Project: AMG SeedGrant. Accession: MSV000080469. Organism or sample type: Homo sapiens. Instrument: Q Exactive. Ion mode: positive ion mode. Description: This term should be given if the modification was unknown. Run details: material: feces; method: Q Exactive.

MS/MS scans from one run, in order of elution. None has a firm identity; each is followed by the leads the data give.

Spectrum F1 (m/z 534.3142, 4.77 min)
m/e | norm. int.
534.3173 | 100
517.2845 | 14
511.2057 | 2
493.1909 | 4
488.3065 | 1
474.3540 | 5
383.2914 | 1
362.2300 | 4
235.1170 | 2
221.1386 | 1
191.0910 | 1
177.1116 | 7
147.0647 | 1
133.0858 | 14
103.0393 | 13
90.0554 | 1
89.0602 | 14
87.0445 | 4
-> Fragments with one fitting formula: 133.0858 C6H13O3+, 103.0393 C4H7O3+, 90.0554 C3H8NO2+, 89.0602 C4H9O2+, 87.0445 C4H7O2+. Commonly read as 133.0858 (polyethylene glycol unit), 89.0602 (polyethylene glycol unit), though other structures fit.

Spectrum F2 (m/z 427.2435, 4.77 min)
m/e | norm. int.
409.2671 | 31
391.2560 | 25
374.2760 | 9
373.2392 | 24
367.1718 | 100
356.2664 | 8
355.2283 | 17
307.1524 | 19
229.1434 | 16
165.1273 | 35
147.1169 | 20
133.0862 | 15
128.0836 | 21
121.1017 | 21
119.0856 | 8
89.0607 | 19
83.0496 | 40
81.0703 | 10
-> Fragments with one fitting formula: 165.1273 C11H17O+, 147.1169 C11H15+, 133.0862 C6H13O3+, 121.1017 C9H13+, 119.0856 C9H11+, 83.0496 C5H7O+, 81.0703 C6H9+.

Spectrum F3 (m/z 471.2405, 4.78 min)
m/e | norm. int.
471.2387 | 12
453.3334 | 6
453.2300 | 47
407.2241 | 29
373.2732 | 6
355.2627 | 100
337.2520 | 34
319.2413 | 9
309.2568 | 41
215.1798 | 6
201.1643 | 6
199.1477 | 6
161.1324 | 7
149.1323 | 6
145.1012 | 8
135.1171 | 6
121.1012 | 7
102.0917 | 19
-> Fragments with one fitting formula: 161.1324 C12H17+, 149.1323 C11H17+, 145.1012 C11H13+, 135.1171 C10H15+, 121.1012 C9H13+, 102.0917 C5H12NO+.

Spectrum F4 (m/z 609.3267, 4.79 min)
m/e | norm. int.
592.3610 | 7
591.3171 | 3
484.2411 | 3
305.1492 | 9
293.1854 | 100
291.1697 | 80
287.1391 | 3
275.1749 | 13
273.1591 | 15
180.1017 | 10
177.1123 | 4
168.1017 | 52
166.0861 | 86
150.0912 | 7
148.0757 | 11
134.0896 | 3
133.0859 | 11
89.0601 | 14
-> Fragments with one fitting formula: 150.0912 C9H12NO+, 133.0859 C6H13O3+, 89.0601 C4H9O2+.

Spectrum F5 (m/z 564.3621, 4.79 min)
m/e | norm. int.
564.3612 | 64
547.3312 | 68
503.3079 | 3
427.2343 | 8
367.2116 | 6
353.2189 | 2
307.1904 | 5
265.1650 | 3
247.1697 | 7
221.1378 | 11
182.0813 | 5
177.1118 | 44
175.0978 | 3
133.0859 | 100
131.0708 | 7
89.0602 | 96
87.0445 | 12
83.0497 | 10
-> Fragments with one fitting formula: 133.0859 C6H13O3+, 131.0708 C6H11O3+, 89.0602 C4H9O2+, 87.0445 C4H7O2+, 83.0497 C5H7O+. Commonly read as 133.0859 (polyethylene glycol unit), 89.0602 (polyethylene glycol unit), though other structures fit.

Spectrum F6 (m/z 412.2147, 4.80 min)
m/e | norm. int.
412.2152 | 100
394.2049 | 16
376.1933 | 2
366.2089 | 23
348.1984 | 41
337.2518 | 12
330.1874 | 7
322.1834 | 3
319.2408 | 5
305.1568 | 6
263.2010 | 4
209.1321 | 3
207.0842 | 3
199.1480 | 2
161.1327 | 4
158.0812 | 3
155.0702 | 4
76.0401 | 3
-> Fragments with one fitting formula: 161.1327 C12H17+, 158.0812 C7H12NO3+, 155.0702 C8H11O3+.

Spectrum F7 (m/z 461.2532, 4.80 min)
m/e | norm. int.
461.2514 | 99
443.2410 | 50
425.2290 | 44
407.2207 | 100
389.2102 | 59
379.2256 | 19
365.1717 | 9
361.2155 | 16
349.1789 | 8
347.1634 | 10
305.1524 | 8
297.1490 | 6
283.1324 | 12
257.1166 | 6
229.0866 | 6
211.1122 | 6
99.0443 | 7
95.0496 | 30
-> Fragments with one fitting formula: 99.0443 C5H7O2+, 95.0496 C6H7O+.

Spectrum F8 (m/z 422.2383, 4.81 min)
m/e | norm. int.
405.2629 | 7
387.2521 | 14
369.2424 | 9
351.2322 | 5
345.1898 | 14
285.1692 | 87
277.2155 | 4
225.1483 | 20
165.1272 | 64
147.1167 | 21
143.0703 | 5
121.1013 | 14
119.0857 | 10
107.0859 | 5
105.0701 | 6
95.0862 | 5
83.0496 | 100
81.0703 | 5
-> Fragments with one fitting formula: 165.1272 C11H17O+, 147.1167 C11H15+, 143.0703 C7H11O3+, 121.1013 C9H13+, 119.0857 C9H11+, 107.0859 C8H11+, 105.0701 C8H9+, 95.0862 C7H11+, 83.0496 C5H7O+.

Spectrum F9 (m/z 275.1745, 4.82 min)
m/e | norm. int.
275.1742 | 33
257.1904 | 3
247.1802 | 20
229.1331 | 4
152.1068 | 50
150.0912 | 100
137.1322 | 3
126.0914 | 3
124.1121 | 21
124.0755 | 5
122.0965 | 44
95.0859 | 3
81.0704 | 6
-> Fragments with one fitting formula: 152.1068 C9H14NO+, 150.0912 C9H12NO+, 124.1121 C8H14N+, 122.0965 C8H12N+, 81.0704 C6H9+.

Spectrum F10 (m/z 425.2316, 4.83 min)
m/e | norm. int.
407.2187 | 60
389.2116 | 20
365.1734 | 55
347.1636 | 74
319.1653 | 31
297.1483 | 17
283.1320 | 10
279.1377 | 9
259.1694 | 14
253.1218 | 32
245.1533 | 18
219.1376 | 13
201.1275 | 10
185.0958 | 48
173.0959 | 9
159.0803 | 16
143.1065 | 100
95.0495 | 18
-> Fragments with one fitting formula: 143.1065 C8H15O2+, 95.0495 C6H7O+.

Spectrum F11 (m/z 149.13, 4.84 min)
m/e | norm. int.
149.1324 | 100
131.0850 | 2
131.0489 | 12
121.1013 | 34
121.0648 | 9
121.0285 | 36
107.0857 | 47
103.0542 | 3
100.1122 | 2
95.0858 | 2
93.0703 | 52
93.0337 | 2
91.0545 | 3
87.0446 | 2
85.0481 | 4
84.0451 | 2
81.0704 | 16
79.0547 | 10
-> No annotation.

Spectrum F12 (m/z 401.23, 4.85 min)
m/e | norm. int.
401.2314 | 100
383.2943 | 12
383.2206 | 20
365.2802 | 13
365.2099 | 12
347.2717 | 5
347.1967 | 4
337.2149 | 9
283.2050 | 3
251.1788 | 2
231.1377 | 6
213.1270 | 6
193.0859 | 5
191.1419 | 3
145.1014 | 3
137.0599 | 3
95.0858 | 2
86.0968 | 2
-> Fragments with one fitting formula: 145.1014 C11H13+, 137.0599 C8H9O2+, 95.0858 C7H11+, 86.0968 C5H12N+.

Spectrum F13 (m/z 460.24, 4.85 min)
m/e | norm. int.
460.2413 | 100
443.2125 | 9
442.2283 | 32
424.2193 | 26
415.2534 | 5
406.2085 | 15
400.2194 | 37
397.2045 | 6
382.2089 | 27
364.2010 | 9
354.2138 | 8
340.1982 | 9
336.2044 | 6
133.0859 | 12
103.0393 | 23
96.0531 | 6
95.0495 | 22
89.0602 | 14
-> Fragments with one fitting formula: 133.0859 C6H13O3+, 103.0393 C4H7O3+, 95.0495 C6H7O+, 89.0602 C4H9O2+. Commonly read as 133.0859 (polyethylene glycol unit), 89.0602 (polyethylene glycol unit), though other structures fit.

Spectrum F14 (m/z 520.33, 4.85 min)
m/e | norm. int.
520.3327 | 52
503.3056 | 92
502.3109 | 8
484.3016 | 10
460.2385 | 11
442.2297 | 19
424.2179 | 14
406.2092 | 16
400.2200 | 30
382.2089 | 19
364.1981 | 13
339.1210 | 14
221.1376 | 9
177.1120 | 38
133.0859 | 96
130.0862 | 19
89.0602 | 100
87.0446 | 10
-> Fragments with one fitting formula: 133.0859 C6H13O3+, 130.0862 C6H12NO2+, 89.0602 C4H9O2+, 87.0446 C4H7O2+. Commonly read as 133.0859 (polyethylene glycol unit), 89.0602 (polyethylene glycol unit), though other structures fit.

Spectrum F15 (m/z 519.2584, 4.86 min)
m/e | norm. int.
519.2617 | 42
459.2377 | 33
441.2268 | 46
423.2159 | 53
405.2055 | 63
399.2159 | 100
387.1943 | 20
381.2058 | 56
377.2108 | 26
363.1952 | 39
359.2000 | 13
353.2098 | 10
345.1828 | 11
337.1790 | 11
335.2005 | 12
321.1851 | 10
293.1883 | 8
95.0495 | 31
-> Fragments with one fitting formula: 95.0495 C6H7O+.

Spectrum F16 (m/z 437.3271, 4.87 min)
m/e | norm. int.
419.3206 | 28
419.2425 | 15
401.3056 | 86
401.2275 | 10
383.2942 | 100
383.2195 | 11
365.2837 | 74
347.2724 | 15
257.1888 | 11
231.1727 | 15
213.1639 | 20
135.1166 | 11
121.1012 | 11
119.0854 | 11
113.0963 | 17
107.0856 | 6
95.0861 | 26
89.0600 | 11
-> Fragments with one fitting formula: 135.1166 C10H15+, 121.1012 C9H13+, 119.0854 C9H11+, 113.0963 C7H13O+, 107.0856 C8H11+, 95.0861 C7H11+, 89.0600 C4H9O2+.

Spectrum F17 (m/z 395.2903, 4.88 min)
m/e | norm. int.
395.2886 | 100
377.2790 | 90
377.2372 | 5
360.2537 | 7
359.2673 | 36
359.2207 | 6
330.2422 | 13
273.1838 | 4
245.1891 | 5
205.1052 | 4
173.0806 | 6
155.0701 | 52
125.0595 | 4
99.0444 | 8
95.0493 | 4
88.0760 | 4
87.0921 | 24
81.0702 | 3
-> Fragments with one fitting formula: 155.0701 C8H11O3+, 99.0444 C5H7O2+, 87.0921 C4H11N2+.

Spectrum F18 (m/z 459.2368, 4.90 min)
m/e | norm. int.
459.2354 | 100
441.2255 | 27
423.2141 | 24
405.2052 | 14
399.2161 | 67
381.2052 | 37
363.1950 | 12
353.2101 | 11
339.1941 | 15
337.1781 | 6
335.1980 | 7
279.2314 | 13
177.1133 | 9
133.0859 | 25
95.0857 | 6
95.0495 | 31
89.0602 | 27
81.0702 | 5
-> Fragments with one fitting formula: 133.0859 C6H13O3+, 95.0857 C7H11+, 95.0495 C6H7O+, 89.0602 C4H9O2+, 81.0702 C6H9+. Commonly read as 133.0859 (polyethylene glycol unit), 89.0602 (polyethylene glycol unit), though other structures fit.

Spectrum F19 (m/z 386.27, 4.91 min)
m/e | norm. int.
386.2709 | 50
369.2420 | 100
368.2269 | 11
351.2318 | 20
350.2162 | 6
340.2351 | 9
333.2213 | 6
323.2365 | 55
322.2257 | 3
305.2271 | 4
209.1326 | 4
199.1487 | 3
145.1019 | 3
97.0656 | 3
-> Unassigned.

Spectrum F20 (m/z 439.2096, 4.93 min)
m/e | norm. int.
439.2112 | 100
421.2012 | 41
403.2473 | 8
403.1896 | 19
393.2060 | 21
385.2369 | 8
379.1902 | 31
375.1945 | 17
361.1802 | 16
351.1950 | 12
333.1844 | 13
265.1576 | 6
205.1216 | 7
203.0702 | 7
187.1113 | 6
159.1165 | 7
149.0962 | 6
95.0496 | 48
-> Fragments with one fitting formula: 159.1165 C12H15+, 149.0962 C10H13O+, 95.0496 C6H7O+.

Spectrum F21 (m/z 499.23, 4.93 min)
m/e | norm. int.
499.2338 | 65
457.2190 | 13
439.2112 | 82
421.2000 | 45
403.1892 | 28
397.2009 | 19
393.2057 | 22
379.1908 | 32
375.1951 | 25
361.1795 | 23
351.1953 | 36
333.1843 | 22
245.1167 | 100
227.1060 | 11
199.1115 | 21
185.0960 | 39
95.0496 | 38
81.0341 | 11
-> Fragments with one fitting formula: 95.0496 C6H7O+, 81.0341 C5H5O+.

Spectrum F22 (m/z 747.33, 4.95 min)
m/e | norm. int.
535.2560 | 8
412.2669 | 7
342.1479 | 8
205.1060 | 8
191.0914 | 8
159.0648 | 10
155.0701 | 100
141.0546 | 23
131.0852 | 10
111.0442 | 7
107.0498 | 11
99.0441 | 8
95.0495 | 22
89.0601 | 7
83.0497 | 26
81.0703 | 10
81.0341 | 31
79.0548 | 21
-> Fragments with one fitting formula: 155.0701 C8H11O3+, 141.0546 C7H9O3+, 131.0852 C10H11+, 111.0442 C6H7O2+, 99.0441 C5H7O2+, 95.0495 C6H7O+, 89.0601 C4H9O2+, 83.0497 C5H7O+, 81.0703 C6H9+, 81.0341 C5H5O+, 79.0548 C6H7+.

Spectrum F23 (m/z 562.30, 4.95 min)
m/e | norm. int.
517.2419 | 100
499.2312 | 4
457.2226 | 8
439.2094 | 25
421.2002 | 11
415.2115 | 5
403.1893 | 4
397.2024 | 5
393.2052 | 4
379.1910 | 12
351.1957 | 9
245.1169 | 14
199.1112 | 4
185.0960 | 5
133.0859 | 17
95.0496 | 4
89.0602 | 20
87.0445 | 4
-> Fragments with one fitting formula: 133.0859 C6H13O3+, 89.0602 C4H9O2+. Commonly read as 133.0859 (polyethylene glycol unit), 89.0602 (polyethylene glycol unit), though other structures fit.

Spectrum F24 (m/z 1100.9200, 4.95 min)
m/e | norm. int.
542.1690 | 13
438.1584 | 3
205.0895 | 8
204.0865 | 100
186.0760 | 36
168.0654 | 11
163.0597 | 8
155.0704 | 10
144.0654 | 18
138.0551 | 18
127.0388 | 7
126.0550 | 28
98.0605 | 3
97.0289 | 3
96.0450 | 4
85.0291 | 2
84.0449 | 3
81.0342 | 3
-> Fragments with one fitting formula: 168.0654 C8H10NO3+, 155.0704 C8H11O3+, 144.0654 C6H10NO3+, 138.0551 C7H8NO2+, 127.0388 C6H7O3+, 126.0550 C6H8NO2+.

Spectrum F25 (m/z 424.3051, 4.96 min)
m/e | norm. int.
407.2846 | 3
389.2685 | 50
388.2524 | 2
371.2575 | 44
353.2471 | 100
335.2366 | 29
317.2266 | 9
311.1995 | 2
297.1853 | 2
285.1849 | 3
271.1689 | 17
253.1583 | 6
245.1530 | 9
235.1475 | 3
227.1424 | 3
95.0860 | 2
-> Unassigned.
